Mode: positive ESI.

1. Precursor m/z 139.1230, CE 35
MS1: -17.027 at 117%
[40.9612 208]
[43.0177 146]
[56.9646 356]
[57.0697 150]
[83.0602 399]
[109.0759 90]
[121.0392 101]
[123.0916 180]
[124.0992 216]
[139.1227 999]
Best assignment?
Tentative composition C8H15N2+. The call may need more than this one scan. tR 10.1 min.

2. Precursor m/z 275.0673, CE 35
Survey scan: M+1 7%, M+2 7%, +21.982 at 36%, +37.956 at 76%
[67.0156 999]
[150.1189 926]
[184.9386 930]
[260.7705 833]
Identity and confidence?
The ion is C8H16N2NaO5S+. This ion alone may not settle the call. Much of the strong signal is not assigned to this ion. tR 10.2 min.

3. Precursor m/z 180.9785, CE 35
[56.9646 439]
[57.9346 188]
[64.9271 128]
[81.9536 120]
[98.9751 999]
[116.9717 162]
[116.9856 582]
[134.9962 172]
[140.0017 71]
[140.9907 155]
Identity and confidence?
Likely inorganic or metal-containing ion. Estimated probability 0.80. The spectrum may be mixed. tR 10.3 min.

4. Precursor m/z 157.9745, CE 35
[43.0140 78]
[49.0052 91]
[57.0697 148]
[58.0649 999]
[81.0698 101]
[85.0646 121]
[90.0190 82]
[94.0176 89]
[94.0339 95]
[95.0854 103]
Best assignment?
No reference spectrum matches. No confident formula. The spectrum may be mixed. tR 10.3 min.

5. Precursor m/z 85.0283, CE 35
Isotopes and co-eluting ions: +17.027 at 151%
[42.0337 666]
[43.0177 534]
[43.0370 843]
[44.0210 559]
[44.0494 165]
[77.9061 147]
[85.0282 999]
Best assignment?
The ion is C4H5O2+. This ion alone may not settle the call. Much of the strong signal is not assigned to this ion. tR 10.4 min.

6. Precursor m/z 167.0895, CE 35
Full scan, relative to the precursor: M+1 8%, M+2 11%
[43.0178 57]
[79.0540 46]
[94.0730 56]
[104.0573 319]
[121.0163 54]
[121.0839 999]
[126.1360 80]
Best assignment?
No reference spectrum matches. No confident formula. Neutral losses: CH2O2 to 121.0839. tR 10.4 min.

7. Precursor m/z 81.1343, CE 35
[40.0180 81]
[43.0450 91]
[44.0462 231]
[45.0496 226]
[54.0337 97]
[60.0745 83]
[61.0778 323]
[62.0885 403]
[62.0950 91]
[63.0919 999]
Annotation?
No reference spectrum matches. No confident formula. tR 10.4 min.

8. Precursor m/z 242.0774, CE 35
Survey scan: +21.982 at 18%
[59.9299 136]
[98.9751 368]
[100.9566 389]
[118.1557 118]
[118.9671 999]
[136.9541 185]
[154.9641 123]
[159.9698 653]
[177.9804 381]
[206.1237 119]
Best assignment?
Likely inorganic or metal-containing ion. Estimated probability 0.80. tR 10.4 min.

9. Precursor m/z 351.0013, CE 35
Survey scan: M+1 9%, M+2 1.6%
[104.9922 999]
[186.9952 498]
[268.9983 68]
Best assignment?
Likely salt cluster ion: C8H12O8Na5+. Estimated probability 0.97. tR 10.5 min.

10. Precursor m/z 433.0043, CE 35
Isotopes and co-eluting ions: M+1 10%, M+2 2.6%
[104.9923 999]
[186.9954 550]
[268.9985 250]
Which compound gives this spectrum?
Likely salt cluster ion: C10H15O10Na6+. Estimated probability 0.68. tR 10.5 min.

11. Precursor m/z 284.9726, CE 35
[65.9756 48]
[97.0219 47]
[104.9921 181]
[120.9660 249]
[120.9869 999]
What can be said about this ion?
Likely inorganic or metal-containing ion. Estimated probability 0.80. tR 10.5 min.

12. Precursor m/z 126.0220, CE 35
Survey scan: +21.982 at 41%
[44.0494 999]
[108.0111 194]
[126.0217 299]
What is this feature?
Likely Taurine, NCCS(=O)(=O)O (C2H7NO3S, [M+H]+). Likely class: Organic sulfonic acids and derivatives. Estimated probability 0.82. tR 10.5 min.
Ranked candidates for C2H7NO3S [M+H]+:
0.82 Taurine, NCCS(=O)(=O)O
0.18 none of these
Fragment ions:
m/z 126.0217 C2H8NO3S+ precursor
m/z 108.0111 C2H6NO2S+ (loss of H2O)
m/z 44.0494 C2H6N+ (loss of H2O3S)

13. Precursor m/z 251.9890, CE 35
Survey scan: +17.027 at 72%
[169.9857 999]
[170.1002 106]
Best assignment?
Likely inorganic or metal-containing ion. A better scan would help confirm this. Estimated probability 0.78. tR 10.6 min.

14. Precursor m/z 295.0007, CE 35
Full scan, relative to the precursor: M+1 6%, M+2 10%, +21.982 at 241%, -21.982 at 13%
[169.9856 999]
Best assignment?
Likely inorganic or metal-containing ion. Estimated probability 0.80. tR 10.6 min.

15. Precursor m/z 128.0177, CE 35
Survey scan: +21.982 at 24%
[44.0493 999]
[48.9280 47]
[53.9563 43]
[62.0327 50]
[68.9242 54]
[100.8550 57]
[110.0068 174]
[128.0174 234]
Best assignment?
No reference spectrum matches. No confident formula. Neutral losses: H2O to 110.0068. tR 10.6 min.

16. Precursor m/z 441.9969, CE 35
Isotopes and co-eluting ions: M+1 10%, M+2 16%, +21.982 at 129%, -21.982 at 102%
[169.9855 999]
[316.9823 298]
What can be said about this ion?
Likely inorganic or metal-containing ion. Estimated probability 0.65. tR 10.6 min.

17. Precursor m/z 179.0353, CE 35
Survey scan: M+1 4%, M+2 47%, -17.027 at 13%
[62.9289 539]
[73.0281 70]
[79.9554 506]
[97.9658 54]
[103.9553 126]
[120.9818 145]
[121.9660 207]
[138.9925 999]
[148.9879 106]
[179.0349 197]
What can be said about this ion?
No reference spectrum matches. No confident formula. Small ions: 73.0281 C3H5O2+. tR 10.6 min.

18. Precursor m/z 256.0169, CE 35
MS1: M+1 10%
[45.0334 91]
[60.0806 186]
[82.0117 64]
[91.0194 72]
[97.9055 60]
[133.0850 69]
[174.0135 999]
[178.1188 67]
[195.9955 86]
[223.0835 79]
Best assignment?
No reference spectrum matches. No confident formula. Small ions: 45.0334 C2H5O+. tR 10.7 min.

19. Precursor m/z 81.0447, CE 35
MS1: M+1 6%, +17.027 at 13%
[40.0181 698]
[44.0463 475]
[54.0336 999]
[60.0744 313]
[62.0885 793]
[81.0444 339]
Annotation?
Tentative composition C4H5N2+. Estimated probability 0.62. tR 10.7 min.
Fragment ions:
m/z 81.0444 C4H5N2+ precursor
m/z 54.0336 C3H4N+ (loss of HCN)
m/z 40.0181 C2H2N+ (loss of C2H3N)

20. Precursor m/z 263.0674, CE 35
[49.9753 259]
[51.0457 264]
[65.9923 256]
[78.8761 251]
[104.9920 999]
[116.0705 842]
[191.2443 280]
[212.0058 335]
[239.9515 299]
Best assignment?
The ion is C7H16N2NaO5S+. This ion alone may not settle the call. Much of the strong signal is not assigned to this ion. The spectrum may be mixed. tR 10.8 min.

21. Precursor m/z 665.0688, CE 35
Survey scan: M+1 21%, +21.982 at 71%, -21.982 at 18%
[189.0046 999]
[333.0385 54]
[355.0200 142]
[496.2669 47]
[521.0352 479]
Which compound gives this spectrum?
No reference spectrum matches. Tentative formulas, best first: C24H26ClN2O16S+ 0.10. tR 10.8 min.

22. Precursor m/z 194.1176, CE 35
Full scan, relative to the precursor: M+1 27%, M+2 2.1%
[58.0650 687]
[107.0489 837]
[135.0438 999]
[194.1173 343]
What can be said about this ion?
Tentatively (4-carboxyphenyl)methyl-trimethylazanium, C[N+](C)(C)Cc1ccc(C(=O)O)cc1 or a related isomer (C11H16NO2, [M]+). Estimated probability 0.52. tR 10.8 min.
Ranked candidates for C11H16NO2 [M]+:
0.41 (4-carboxyphenyl)methyl-trimethylazanium, C[N+](C)(C)Cc1ccc(C(=O)O)cc1
0.06 (3-carboxyphenyl)methyl-trimethylazanium, C[N+](C)(C)Cc1cccc(C(=O)O)c1
0.53 none of these
Fragment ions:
m/z 194.1173 C11H16NO2+ precursor
m/z 135.0438 C8H7O2+ (loss of C3H9N)
m/z 107.0489 C7H7O+ (loss of C4H9NO)
m/z 58.0650 C3H8N+ (loss of C8H8O2)

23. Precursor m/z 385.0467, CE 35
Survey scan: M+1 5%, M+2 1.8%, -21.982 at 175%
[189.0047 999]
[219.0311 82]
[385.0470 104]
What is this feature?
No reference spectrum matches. Tentative formulas, best first: C16H14N2NaO6S+ 0.21. tR 10.9 min.

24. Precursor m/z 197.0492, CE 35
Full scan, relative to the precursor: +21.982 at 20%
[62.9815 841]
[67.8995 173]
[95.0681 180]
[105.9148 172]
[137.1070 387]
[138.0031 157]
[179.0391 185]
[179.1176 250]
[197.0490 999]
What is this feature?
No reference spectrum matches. No confident formula. Neutral losses: H2O to 179.0391. tR 10.9 min.

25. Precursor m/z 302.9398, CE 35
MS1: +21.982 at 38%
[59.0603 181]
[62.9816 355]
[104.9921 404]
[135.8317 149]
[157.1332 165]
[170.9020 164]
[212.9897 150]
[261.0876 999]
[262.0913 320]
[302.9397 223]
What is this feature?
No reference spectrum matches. No confident formula. Small ions: 59.0603 C2H7N2+. tR 11.2 min.

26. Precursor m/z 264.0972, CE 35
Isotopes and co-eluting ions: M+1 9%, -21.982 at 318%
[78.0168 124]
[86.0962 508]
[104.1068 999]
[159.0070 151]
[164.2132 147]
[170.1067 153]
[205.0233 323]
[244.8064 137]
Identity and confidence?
Tentative composition C8H20NNaO5P+. Estimated probability 0.62. tR 11.2 min.
Ranked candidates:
0.08 CC(O)COP(=O)([O-])OCC[N+](C)(C)C as [M+Na]+ (in silico)
0.08 C[N+](C)(C)CCOP(=O)(O)OCCCO as [M+Na]+
0.04 CC(CO)OP(=O)([O-])OCC[N+](C)(C)C as [M+Na]+ (in silico)
0.80 none of these
Fragment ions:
m/z 205.0233 C5H11NaO5P+ (loss of C3H9N)
m/z 104.1068 C5H14NO+ (loss of C3H6NaO4P)
m/z 86.0962 C5H12N+ (loss of C3H8NaO5P)

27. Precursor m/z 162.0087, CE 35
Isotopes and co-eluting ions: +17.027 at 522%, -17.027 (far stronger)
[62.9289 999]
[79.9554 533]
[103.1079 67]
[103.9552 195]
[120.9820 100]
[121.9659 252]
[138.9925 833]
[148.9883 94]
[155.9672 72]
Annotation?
Likely inorganic or metal-containing ion. Estimated probability 0.80. tR 11.2 min.

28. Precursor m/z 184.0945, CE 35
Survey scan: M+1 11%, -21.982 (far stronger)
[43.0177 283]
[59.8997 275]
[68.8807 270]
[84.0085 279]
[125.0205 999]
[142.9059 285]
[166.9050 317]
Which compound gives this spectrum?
The ion is C7H15NNaO3+. This ion alone may not settle the call. tR 11.3 min.

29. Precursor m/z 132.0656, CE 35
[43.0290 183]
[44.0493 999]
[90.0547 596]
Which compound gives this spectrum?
Tentatively N-acetylalanine, CC(=O)NC(C)C(=O)O (C5H9NO3, [M+H]+). Likely class: Carboxylic acids and derivatives. Estimated probability 0.62. The spectrum may be mixed. tR 11.3 min.
Ranked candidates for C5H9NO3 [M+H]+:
0.62 N-acetylalanine, CC(=O)NC(C)C(=O)O
0.38 none of these
Fragment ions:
m/z 90.0547 C3H8NO2+ (loss of C2H2O)
m/z 44.0493 C2H6N+ (loss of C3H4O3)

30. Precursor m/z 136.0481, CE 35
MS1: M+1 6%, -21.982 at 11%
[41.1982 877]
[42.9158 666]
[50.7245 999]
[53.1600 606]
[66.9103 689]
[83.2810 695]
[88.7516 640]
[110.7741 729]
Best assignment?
Tentative composition C4H7N3NaO+. This ion alone may not settle the call. Much of the strong signal is not assigned to this ion. tR 11.3 min.

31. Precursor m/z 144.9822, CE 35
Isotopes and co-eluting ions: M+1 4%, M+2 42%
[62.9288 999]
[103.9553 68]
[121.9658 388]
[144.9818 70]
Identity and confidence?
Likely inorganic or metal-containing ion. Estimated probability 0.80. tR 11.5 min.

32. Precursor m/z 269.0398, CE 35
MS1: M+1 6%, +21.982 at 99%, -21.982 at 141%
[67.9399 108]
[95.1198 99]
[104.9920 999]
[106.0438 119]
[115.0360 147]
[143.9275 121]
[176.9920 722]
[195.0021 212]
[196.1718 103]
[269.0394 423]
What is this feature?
The ion is C6H15NaO8P+. This ion alone may not settle the call. tR 11.6 min.

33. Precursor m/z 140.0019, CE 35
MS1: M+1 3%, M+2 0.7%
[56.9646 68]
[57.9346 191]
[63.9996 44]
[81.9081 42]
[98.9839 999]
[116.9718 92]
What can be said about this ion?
Likely inorganic or metal-containing ion. Estimated probability 0.80. tR 11.6 min.

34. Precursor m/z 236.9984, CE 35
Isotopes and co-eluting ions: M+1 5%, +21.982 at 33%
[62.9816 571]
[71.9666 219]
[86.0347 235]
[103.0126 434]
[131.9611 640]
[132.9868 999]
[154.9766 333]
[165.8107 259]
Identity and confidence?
Likely inorganic or metal-containing ion. Estimated probability 0.80. tR 11.7 min.

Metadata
Sample origin: Homo sapiens
Mass spectrometer: Thermo Orbitrap Fusion Lumos Tribrid
Health: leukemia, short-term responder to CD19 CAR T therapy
Method: HILIC positive mode
Material: CAR-T cells
Treatment: rapamycin (mTOR inhibitor)
Sample: outcome: Short term responders
Project: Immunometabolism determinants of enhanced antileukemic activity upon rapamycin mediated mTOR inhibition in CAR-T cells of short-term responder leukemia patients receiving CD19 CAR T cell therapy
